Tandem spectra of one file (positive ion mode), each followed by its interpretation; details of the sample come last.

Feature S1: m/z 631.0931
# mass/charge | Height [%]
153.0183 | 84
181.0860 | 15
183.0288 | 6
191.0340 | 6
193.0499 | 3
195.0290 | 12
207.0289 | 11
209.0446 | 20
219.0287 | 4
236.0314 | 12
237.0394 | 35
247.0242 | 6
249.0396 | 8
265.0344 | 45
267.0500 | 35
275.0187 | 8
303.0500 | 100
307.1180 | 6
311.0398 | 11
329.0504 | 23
Tentatively O=C(OC1C(Oc2c(-c3ccc(O)c(O)c3)oc3cc(O)cc(O)c3c2=O)OC(C(=O)O)C(O)C1O)c1cc(O)c(O)c(O)c1 or a related isomer (C28H22O17, [M+H]+). Class: Flavonoids. Retention 4.9 min.
Peak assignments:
153.0183 C7H5O4+
181.0860 C10H13O3+
183.0288 C8H7O5+
191.0340 C10H7O4+
195.0290 C9H7O5+
207.0289 C10H7O5+
209.0446 C10H9O5+
236.0314 C11H8O6+•
237.0394 C11H9O6+
247.0242 C12H7O6+
249.0396 C12H9O6+
265.0344 C12H9O7+
267.0500 C12H11O7+
275.0187 C13H7O7+
303.0500 C15H11O7+
311.0398 C13H11O9+
329.0504 C13H13O10+
Structure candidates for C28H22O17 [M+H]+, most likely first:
O=C(OC1C(Oc2c(-c3ccc(O)c(O)c3)oc3cc(O)cc(O)c3c2=O)OC(C(=O)O)C(O)C1O)c1cc(O)c(O)c(O)c1 (0.35)
something else (0.65)

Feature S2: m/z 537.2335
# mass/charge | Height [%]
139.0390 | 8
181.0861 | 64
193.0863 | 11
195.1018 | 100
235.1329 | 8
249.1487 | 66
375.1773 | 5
Tentative composition C27H37O11+. Retention 4.9 min.
Peak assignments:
139.0390 C7H7O3+
181.0861 C10H13O3+
193.0863 C11H13O3+
195.1018 C11H15O3+
235.1329 C14H19O3+
249.1487 C15H21O3+

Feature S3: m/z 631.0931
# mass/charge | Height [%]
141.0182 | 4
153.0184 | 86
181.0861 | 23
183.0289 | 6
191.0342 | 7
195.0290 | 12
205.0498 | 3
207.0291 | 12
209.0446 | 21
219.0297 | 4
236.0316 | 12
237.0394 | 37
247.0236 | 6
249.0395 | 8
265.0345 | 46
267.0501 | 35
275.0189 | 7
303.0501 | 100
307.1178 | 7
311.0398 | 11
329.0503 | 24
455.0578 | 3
Tentatively O=C(OC1C(Oc2c(-c3ccc(O)c(O)c3)oc3cc(O)cc(O)c3c2=O)OC(C(=O)O)C(O)C1O)c1cc(O)c(O)c(O)c1 or a related isomer (C28H22O17, [M+H]+). Retention 5.0 min.
Peak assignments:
141.0182 C6H5O4+
153.0184 C7H5O4+
181.0861 C10H13O3+
183.0289 C8H7O5+
191.0342 C10H7O4+
195.0290 C9H7O5+
207.0291 C10H7O5+
209.0446 C10H9O5+
236.0316 C11H8O6+•
237.0394 C11H9O6+
247.0236 C12H7O6+
249.0395 C12H9O6+
265.0345 C12H9O7+
267.0501 C12H11O7+
275.0189 C13H7O7+
303.0501 C15H11O7+
311.0398 C13H11O9+
329.0503 C13H13O10+
Structure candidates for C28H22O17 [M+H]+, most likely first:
O=C(OC1C(Oc2c(-c3ccc(O)c(O)c3)oc3cc(O)cc(O)c3c2=O)OC(C(=O)O)C(O)C1O)c1cc(O)c(O)c(O)c1 (0.35)
something else (0.65)

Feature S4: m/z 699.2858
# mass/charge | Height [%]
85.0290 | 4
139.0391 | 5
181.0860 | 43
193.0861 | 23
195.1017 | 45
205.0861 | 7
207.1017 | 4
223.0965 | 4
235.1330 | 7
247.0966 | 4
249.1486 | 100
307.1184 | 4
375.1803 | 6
Candidate ion formulas, none certain: C33H47O16+, score 0.88. Top candidate: [M+H]+ of C33H46O16. If C33H47O16+: fragments: 375.1803 C21H27O6+, 249.1486 C15H21O3+, 247.0966 C14H15O4+, 235.1330 C14H19O3+, 223.0965 C12H15O4+, 205.0861 C12H13O3+, 195.1017 C11H15O3+, 193.0861 C11H13O3+, 181.0860 C10H13O3+, 139.0391 C7H7O3+, 85.0290 C4H5O2+. Retention 5.0 min.

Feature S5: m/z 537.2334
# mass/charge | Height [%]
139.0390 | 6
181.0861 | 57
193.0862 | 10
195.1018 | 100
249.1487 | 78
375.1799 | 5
Tentative composition C27H37O11+. Retention 5.0 min.
Peak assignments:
139.0390 C7H7O3+
181.0861 C10H13O3+
193.0862 C11H13O3+
195.1018 C11H15O3+
249.1487 C15H21O3+
375.1799 C21H27O6+ (C6H10O5 lost)

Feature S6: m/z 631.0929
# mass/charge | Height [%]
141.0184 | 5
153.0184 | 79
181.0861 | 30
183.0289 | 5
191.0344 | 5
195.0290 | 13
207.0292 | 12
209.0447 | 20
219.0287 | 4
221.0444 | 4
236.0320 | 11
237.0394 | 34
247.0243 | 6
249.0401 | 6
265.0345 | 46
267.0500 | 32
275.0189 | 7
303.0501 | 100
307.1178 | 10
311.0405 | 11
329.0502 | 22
Tentatively O=C(OC1C(Oc2c(-c3ccc(O)c(O)c3)oc3cc(O)cc(O)c3c2=O)OC(C(=O)O)C(O)C1O)c1cc(O)c(O)c(O)c1 or a related isomer (C28H22O17, [M+H]+). Class: Flavonoids. Retention 5.0 min.
Peak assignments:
141.0184 C6H5O4+
153.0184 C7H5O4+
181.0861 C10H13O3+
183.0289 C8H7O5+
191.0344 C10H7O4+
195.0290 C9H7O5+
207.0292 C10H7O5+
209.0447 C10H9O5+
236.0320 C11H8O6+•
237.0394 C11H9O6+
247.0243 C12H7O6+
249.0401 C12H9O6+
265.0345 C12H9O7+
267.0500 C12H11O7+
275.0189 C13H7O7+
303.0501 C15H11O7+
311.0405 C13H11O9+
329.0502 C13H13O10+
Structure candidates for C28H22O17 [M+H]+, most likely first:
O=C(OC1C(Oc2c(-c3ccc(O)c(O)c3)oc3cc(O)cc(O)c3c2=O)OC(C(=O)O)C(O)C1O)c1cc(O)c(O)c(O)c1 (0.35)
something else (0.65)

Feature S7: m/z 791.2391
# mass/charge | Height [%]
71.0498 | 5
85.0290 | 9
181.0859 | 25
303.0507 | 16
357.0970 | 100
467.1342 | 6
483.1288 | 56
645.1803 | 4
Small ions: 85.0290 C4H5O2+, 71.0498 C4H7O+. Retention 5.0 min.

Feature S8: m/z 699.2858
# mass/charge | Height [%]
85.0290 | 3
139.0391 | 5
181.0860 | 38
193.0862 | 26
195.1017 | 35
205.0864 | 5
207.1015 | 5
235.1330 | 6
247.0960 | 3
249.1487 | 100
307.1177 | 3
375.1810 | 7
Candidate ion formulas, none certain: C33H47O16+, score 0.85. Top candidate: [M+H]+ of C33H46O16. If C33H47O16+: fragment formulas: 375.1810 C21H27O6+, 249.1487 C15H21O3+, 235.1330 C14H19O3+, 207.1015 C12H15O3+, 205.0864 C12H13O3+, 195.1017 C11H15O3+, 193.0862 C11H13O3+, 181.0860 C10H13O3+, 139.0391 C7H7O3+. Retention 5.0 min.

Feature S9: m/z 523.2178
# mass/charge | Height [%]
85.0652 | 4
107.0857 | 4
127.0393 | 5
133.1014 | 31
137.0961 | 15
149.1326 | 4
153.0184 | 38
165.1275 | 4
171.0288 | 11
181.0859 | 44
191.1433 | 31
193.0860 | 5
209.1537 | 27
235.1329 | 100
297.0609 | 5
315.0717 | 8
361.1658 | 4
Tentative composition C26H35O11+. Retention 5.0 min.
Peak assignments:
127.0393 C6H7O3+
133.1014 C10H13+
137.0961 C9H13O+
149.1326 C11H17+
153.0184 C7H5O4+
171.0288 C7H7O5+
181.0859 C10H13O3+
191.1433 C13H19O+
193.0860 C11H13O3+
209.1537 C13H21O2+
235.1329 C14H19O3+
297.0609 C13H13O8+
315.0717 C13H15O9+

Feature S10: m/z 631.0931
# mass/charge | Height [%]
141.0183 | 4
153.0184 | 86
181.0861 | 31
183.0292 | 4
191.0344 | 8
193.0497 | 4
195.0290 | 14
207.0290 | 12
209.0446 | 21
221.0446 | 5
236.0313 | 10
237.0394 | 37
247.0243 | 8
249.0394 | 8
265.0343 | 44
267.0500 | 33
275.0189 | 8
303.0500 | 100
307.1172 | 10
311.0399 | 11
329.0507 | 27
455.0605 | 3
Tentatively O=C(OC1C(Oc2c(-c3ccc(O)c(O)c3)oc3cc(O)cc(O)c3c2=O)OC(C(=O)O)C(O)C1O)c1cc(O)c(O)c(O)c1 or a related isomer (C28H22O17, [M+H]+). Class: Flavonoids. Retention 5.0 min.
Peak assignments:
141.0183 C6H5O4+
153.0184 C7H5O4+
181.0861 C10H13O3+
183.0292 C8H7O5+
191.0344 C10H7O4+
195.0290 C9H7O5+
207.0290 C10H7O5+
209.0446 C10H9O5+
221.0446 C11H9O5+
237.0394 C11H9O6+
247.0243 C12H7O6+
249.0394 C12H9O6+
265.0343 C12H9O7+
267.0500 C12H11O7+
275.0189 C13H7O7+
303.0500 C15H11O7+
311.0399 C13H11O9+
329.0507 C13H13O10+
Structure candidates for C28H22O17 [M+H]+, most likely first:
O=C(OC1C(Oc2c(-c3ccc(O)c(O)c3)oc3cc(O)cc(O)c3c2=O)OC(C(=O)O)C(O)C1O)c1cc(O)c(O)c(O)c1 (0.35)
something else (0.65)

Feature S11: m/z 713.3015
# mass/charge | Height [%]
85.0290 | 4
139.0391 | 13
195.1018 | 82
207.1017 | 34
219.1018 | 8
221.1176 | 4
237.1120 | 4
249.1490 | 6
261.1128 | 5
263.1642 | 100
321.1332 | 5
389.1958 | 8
Tentative composition C34H49O16+. Retention 5.0 min.
Peak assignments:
139.0391 C7H7O3+
195.1018 C11H15O3+
207.1017 C12H15O3+
219.1018 C13H15O3+
221.1176 C13H17O3+
249.1490 C15H21O3+
261.1128 C15H17O4+
263.1642 C16H23O3+
321.1332 C17H21O6+
389.1958 C22H29O6+

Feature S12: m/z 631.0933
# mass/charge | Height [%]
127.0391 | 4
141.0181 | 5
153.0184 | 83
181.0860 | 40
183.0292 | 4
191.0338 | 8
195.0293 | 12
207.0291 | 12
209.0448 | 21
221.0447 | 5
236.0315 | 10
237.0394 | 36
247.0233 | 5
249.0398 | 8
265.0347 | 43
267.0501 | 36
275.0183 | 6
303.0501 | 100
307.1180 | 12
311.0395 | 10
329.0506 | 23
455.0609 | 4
Tentatively O=C(OC1C(Oc2c(-c3ccc(O)c(O)c3)oc3cc(O)cc(O)c3c2=O)OC(C(=O)O)C(O)C1O)c1cc(O)c(O)c(O)c1 or a related isomer (C28H22O17, [M+H]+). Retention 5.0 min.
Peak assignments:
127.0391 C6H7O3+
141.0181 C6H5O4+
153.0184 C7H5O4+
181.0860 C10H13O3+
183.0292 C8H7O5+
191.0338 C10H7O4+
195.0293 C9H7O5+
207.0291 C10H7O5+
209.0448 C10H9O5+
221.0447 C11H9O5+
236.0315 C11H8O6+•
237.0394 C11H9O6+
247.0233 C12H7O6+
249.0398 C12H9O6+
265.0347 C12H9O7+
267.0501 C12H11O7+
275.0183 C13H7O7+
303.0501 C15H11O7+
311.0395 C13H11O9+
329.0506 C13H13O10+
Structure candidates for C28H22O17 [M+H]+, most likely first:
O=C(OC1C(Oc2c(-c3ccc(O)c(O)c3)oc3cc(O)cc(O)c3c2=O)OC(C(=O)O)C(O)C1O)c1cc(O)c(O)c(O)c1 (0.35)
something else (0.65)

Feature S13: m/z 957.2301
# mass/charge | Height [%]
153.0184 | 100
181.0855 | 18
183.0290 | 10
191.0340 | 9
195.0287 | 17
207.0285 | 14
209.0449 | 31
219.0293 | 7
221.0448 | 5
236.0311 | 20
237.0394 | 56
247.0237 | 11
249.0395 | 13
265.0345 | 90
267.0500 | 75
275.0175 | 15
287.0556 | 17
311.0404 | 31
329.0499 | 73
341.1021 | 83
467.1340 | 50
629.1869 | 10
Likely formula C44H44O24 ([M+H]+, ion C44H45O24+). Retention 5.0 min.
Peak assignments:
153.0184 C7H5O4+
181.0855 C10H13O3+
183.0290 C8H7O5+
191.0340 C10H7O4+
195.0287 C9H7O5+
207.0285 C10H7O5+
209.0449 C10H9O5+
219.0293 C11H7O5+
221.0448 C11H9O5+
236.0311 C11H8O6+•
237.0394 C11H9O6+
247.0237 C12H7O6+
249.0395 C12H9O6+
265.0345 C12H9O7+
267.0500 C12H11O7+
275.0175 C13H7O7+
287.0556 C15H11O6+
311.0404 C13H11O9+
329.0499 C13H13O10+
341.1021 C19H17O6+
467.1340 C25H23O9+
629.1869 C31H33O14+

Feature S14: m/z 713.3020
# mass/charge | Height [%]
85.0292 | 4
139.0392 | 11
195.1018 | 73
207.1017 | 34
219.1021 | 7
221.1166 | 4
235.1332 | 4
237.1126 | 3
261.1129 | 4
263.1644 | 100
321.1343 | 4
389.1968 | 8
Tentative composition C34H49O16+. Retention 5.0 min.
Peak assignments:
85.0292 C4H5O2+
139.0392 C7H7O3+
195.1018 C11H15O3+
207.1017 C12H15O3+
219.1021 C13H15O3+
263.1644 C16H23O3+
321.1343 C17H21O6+
389.1968 C22H29O6+

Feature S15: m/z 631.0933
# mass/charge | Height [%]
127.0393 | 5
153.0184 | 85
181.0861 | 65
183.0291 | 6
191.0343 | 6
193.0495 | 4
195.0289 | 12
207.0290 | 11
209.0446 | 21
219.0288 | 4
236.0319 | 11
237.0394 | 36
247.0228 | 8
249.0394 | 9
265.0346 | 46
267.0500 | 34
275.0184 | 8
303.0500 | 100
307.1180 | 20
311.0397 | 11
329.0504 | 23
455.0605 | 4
Tentatively O=C(OC1C(Oc2c(-c3ccc(O)c(O)c3)oc3cc(O)cc(O)c3c2=O)OC(C(=O)O)C(O)C1O)c1cc(O)c(O)c(O)c1 or a related isomer (C28H22O17, [M+H]+). Retention 5.1 min.
Peak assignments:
127.0393 C6H7O3+
153.0184 C7H5O4+
181.0861 C10H13O3+
183.0291 C8H7O5+
191.0343 C10H7O4+
195.0289 C9H7O5+
207.0290 C10H7O5+
209.0446 C10H9O5+
219.0288 C11H7O5+
236.0319 C11H8O6+•
237.0394 C11H9O6+
247.0228 C12H7O6+
249.0394 C12H9O6+
265.0346 C12H9O7+
267.0500 C12H11O7+
275.0184 C13H7O7+
303.0500 C15H11O7+
311.0397 C13H11O9+
329.0504 C13H13O10+
455.0605 C22H15O11+ (C6H8O6 lost)
Structure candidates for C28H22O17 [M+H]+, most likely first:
O=C(OC1C(Oc2c(-c3ccc(O)c(O)c3)oc3cc(O)cc(O)c3c2=O)OC(C(=O)O)C(O)C1O)c1cc(O)c(O)c(O)c1 (0.35)
something else (0.65)

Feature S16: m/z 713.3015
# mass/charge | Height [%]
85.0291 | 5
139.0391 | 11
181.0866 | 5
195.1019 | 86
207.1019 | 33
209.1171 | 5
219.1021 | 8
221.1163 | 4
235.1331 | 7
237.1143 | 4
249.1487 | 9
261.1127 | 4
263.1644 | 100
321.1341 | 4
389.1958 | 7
Tentative composition C34H49O16+. Retention 5.1 min.
Peak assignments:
85.0291 C4H5O2+
139.0391 C7H7O3+
181.0866 C10H13O3+
195.1019 C11H15O3+
207.1019 C12H15O3+
209.1171 C12H17O3+
219.1021 C13H15O3+
235.1331 C14H19O3+
249.1487 C15H21O3+
263.1644 C16H23O3+
389.1958 C22H29O6+

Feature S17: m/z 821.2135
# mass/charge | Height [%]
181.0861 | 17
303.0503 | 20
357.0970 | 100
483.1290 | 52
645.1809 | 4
Tentative composition C37H41O21+. Retention 5.1 min.
Peak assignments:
181.0861 C10H13O3+
303.0503 C15H11O7+
357.0970 C19H17O7+
483.1290 C25H23O10+

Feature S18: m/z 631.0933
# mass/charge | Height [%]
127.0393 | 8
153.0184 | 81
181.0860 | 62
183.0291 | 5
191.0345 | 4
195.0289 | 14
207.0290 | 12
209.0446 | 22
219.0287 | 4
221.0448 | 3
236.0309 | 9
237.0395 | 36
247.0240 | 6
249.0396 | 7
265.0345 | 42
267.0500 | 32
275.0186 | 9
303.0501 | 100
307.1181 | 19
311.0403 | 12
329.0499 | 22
Tentatively O=C(OC1C(Oc2c(-c3ccc(O)c(O)c3)oc3cc(O)cc(O)c3c2=O)OC(C(=O)O)C(O)C1O)c1cc(O)c(O)c(O)c1 or a related isomer (C28H22O17, [M+H]+). Class: Flavonoids. Retention 5.1 min.
Peak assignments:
127.0393 C6H7O3+
153.0184 C7H5O4+
181.0860 C10H13O3+
183.0291 C8H7O5+
195.0289 C9H7O5+
207.0290 C10H7O5+
209.0446 C10H9O5+
237.0395 C11H9O6+
247.0240 C12H7O6+
249.0396 C12H9O6+
265.0345 C12H9O7+
267.0500 C12H11O7+
275.0186 C13H7O7+
303.0501 C15H11O7+
311.0403 C13H11O9+
329.0499 C13H13O10+
Structure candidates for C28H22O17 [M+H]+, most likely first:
O=C(OC1C(Oc2c(-c3ccc(O)c(O)c3)oc3cc(O)cc(O)c3c2=O)OC(C(=O)O)C(O)C1O)c1cc(O)c(O)c(O)c1 (0.35)
something else (0.65)

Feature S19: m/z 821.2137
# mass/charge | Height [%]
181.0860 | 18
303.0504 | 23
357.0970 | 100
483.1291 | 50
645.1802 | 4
Tentative composition C37H41O21+. Retention 5.1 min.
Peak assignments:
181.0860 C10H13O3+
303.0504 C15H11O7+
357.0970 C19H17O7+
483.1291 C25H23O10+

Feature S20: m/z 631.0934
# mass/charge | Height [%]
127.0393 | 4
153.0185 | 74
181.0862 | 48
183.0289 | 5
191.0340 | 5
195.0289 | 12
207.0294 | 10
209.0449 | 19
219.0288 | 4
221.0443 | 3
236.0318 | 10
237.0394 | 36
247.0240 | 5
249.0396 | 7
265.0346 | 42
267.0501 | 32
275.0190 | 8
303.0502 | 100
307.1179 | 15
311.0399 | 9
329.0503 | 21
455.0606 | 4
Tentatively O=C(OC1C(Oc2c(-c3ccc(O)c(O)c3)oc3cc(O)cc(O)c3c2=O)OC(C(=O)O)C(O)C1O)c1cc(O)c(O)c(O)c1 or a related isomer (C28H22O17, [M+H]+). Retention 5.1 min.
Peak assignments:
153.0185 C7H5O4+
181.0862 C10H13O3+
183.0289 C8H7O5+
191.0340 C10H7O4+
195.0289 C9H7O5+
207.0294 C10H7O5+
209.0449 C10H9O5+
237.0394 C11H9O6+
247.0240 C12H7O6+
249.0396 C12H9O6+
265.0346 C12H9O7+
267.0501 C12H11O7+
275.0190 C13H7O7+
303.0502 C15H11O7+
311.0399 C13H11O9+
329.0503 C13H13O10+
Structure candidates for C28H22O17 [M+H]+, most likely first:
O=C(OC1C(Oc2c(-c3ccc(O)c(O)c3)oc3cc(O)cc(O)c3c2=O)OC(C(=O)O)C(O)C1O)c1cc(O)c(O)c(O)c1 (0.35)
something else (0.65)

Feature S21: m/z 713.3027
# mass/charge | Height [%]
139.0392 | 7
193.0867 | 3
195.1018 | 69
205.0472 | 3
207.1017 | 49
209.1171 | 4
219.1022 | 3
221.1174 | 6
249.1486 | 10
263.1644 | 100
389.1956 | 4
Tentative composition C34H49O16+. Retention 5.1 min.
Peak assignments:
139.0392 C7H7O3+
195.1018 C11H15O3+
207.1017 C12H15O3+
221.1174 C13H17O3+
249.1486 C15H21O3+
263.1644 C16H23O3+

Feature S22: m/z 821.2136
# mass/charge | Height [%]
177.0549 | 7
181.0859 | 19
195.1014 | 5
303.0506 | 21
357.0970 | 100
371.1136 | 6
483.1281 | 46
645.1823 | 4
Tentative composition C37H41O21+. Retention 5.1 min.
Peak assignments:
177.0549 C10H9O3+
181.0859 C10H13O3+
195.1014 C11H15O3+
303.0506 C15H11O7+
357.0970 C19H17O7+
371.1136 C20H19O7+
483.1281 C25H23O10+
645.1823 C31H33O15+ (C6H8O6 lost)

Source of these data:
Organism or sample type: Melaleuca alternifolia
Mass spectrometer: Orbitrap Fusion
Setting: botanical garden, adult live plants
Material: leaf
Project: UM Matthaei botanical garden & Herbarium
